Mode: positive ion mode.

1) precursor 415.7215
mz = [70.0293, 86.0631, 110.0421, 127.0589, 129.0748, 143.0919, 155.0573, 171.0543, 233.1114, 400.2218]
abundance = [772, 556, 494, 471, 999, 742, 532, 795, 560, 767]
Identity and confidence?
Low-mass fragments fit 70.0293 C3H4NO+. RT 2.4 min.

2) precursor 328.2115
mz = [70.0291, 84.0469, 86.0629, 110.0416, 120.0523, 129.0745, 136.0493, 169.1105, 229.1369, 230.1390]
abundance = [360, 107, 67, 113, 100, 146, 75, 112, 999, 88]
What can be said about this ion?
Low-mass fragments fit 70.0291 C3H4NO+. RT 2.5 min.

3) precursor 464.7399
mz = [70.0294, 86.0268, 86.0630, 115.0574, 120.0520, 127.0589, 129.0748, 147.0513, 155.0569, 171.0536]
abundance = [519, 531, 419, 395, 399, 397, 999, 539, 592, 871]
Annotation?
Unassigned. RT 2.5 min.

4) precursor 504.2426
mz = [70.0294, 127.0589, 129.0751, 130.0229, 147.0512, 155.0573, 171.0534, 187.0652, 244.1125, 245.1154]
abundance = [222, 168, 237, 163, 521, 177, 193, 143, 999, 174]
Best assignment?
Not annotated. RT 2.5 min.

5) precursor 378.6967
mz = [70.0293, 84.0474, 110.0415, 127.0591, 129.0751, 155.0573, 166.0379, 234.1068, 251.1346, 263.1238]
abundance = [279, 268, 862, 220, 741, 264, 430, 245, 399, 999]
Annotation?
Low-mass fragments fit 70.0293 C3H4NO+. RT 2.6 min.

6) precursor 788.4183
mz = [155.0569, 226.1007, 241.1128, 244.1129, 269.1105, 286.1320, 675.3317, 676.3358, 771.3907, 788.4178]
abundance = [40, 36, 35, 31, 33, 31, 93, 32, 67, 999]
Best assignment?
Losses from the precursor: NH3 to 771.3907. RT 2.6 min.

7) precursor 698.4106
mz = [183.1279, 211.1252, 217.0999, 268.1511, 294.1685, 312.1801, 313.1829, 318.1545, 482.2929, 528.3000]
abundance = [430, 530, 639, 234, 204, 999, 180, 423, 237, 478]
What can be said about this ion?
Unassigned. RT 2.7 min.

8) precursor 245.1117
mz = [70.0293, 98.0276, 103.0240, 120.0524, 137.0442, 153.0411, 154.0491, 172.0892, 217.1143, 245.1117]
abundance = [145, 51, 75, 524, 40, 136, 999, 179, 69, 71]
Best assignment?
Losses from the precursor: C3H9NO2 to 154.0491. RT 2.8 min.

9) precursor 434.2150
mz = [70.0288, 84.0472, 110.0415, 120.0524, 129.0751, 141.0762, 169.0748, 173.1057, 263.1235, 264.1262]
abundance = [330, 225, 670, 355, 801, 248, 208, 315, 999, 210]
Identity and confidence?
Low-mass fragments fit 70.0288 C3H4NO+. RT 2.8 min.

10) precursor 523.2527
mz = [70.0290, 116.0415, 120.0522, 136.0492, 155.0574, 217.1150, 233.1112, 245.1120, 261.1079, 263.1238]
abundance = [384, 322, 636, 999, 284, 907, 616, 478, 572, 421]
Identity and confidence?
Low-mass fragments fit 70.0290 C3H4NO+. RT 3.0 min.

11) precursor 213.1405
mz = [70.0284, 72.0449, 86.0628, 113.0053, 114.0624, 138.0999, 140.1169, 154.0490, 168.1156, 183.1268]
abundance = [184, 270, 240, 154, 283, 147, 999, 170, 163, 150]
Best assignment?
Unknown. RT 3.0 min.

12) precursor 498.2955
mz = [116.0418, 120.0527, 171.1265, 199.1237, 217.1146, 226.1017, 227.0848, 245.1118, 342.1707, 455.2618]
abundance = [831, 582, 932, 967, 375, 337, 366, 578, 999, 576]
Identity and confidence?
No confident match or formula. RT 3.5 min.

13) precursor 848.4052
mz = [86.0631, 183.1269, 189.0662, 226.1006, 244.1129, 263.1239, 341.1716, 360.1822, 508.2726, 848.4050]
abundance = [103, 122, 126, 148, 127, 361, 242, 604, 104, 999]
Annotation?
Unknown. RT 3.5 min.

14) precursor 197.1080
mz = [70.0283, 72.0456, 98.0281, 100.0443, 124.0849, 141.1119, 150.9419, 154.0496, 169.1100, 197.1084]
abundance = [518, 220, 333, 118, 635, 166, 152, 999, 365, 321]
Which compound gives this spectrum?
No annotation. RT 4.0 min.

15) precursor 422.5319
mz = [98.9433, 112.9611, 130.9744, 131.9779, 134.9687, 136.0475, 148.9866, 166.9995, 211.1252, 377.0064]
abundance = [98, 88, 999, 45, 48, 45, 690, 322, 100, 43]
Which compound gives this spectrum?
Reads as inorganic or metal-containing ion. RT 4.0 min.

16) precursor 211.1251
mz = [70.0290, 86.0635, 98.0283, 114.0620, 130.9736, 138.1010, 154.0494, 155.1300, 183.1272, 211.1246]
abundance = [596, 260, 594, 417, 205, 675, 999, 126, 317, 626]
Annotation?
No confident match or formula. RT 4.5 min.

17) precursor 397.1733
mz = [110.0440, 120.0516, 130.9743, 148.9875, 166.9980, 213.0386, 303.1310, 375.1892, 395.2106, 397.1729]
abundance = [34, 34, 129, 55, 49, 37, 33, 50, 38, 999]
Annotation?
Ion formula probably C20H26N2NaO5+. This scan alone may not settle the call. RT 4.6 min.

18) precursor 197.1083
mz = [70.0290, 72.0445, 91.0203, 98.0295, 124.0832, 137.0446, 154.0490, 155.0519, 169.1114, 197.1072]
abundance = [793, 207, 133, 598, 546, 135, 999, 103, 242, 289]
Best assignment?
Not annotated. RT 4.7 min.

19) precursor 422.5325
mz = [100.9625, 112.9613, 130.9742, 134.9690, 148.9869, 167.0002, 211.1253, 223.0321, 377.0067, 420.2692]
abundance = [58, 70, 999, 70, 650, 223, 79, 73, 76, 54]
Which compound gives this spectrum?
Reads as inorganic or metal-containing ion. RT 4.7 min.

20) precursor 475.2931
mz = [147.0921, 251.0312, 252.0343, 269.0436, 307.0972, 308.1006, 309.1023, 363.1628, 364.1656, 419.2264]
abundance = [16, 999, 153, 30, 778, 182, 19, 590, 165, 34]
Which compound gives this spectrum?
Ion formula probably C26H35N8O+. This ion alone may not settle the call. Much of the strong signal is not assigned to this ion. RT 5.7 min.

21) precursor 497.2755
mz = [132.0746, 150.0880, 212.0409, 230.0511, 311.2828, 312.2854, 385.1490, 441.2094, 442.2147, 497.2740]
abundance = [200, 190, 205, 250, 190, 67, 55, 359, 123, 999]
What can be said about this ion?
Ion formula probably C26H34N8NaO+. This scan alone may not settle the call. RT 5.7 min.

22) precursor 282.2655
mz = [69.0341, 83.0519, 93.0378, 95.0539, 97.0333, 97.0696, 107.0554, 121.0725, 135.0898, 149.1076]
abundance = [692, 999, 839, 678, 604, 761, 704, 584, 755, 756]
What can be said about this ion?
No confident match or formula. RT 6.0 min.

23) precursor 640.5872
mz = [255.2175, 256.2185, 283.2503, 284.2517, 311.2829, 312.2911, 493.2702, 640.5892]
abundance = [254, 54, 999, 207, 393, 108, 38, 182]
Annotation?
Ion formula probably C39H78NO5+. RT 6.2 min.

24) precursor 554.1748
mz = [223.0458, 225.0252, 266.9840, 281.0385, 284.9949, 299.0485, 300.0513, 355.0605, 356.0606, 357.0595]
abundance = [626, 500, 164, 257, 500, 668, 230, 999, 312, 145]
label = ["", "C10H10ClN2S+", "", "", "C8H6ClN6O2S+", "", "", "", "", "C19H16ClNO2S+•"]
Annotation?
Ion formula probably C26H29ClN7O3S+. This ion alone may not settle the call. RT 6.2 min.

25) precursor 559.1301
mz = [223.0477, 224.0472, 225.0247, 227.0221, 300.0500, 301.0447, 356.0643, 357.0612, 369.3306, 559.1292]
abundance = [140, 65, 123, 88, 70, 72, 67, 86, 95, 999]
label = ["", "", "C10H10ClN2S+", "", "", "", "", "", "", "C26H25ClN6NaO3S+ (precursor)"]
Best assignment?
Ion formula probably C26H25ClN6NaO3S+. This scan alone may not settle the call. RT 6.2 min.
Ranked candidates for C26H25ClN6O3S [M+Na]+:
- N#CCCN(C1CCCC1)S(=O)(=O)c1ccc(Nc2ncc3c(n2)-c2ccc(Cl)cc2NC(=O)C3)cc1: 0.08
- [C-]#[N+]CCN(C1CCCC1)S(=O)(=O)c1ccc(Nc2ncc3c(n2)-c2ccc(Cl)cc2NC(=O)C3)cc1: 0.03
- other: 0.89

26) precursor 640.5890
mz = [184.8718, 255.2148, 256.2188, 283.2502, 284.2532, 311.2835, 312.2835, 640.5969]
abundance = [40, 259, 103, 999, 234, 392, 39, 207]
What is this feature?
Ion formula probably C39H78NO5+. RT 6.7 min.

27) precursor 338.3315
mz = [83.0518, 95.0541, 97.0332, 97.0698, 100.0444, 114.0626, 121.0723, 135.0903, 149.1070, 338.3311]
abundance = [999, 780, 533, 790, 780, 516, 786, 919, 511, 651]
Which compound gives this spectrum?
No annotation. RT 6.8 min.

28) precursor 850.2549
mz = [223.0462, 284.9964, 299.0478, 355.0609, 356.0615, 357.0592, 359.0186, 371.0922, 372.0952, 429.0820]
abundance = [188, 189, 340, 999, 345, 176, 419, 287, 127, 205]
label = ["", "C6H7NO12+•", "", "", "", "", "", "C23H15O5+", "", "C21H17O10+"]
Annotation?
Ion formula probably C42H44NO18+. This ion alone may not settle the call. RT 7.6 min.

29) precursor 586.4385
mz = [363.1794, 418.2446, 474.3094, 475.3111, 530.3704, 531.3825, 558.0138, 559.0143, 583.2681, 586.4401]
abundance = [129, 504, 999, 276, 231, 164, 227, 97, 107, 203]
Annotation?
Ion formula probably C36H61NO3P+. This scan alone may not settle the call. RT 7.9 min.

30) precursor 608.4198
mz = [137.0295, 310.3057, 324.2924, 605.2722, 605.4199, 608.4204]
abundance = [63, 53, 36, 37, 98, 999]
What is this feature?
Ion formula probably C31H64NO6P2+. This scan alone may not settle the call. RT 8.0 min.

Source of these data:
Organism or sample type: Staphylococcus sp.
Mass spectrometer: impact HD
Preparation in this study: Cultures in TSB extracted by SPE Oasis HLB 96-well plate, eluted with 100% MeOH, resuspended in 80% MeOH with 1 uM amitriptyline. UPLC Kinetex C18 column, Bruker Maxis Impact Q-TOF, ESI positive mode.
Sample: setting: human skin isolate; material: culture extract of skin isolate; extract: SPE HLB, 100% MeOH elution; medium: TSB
Project: Human Skin Microbiome Isolates
Keywords: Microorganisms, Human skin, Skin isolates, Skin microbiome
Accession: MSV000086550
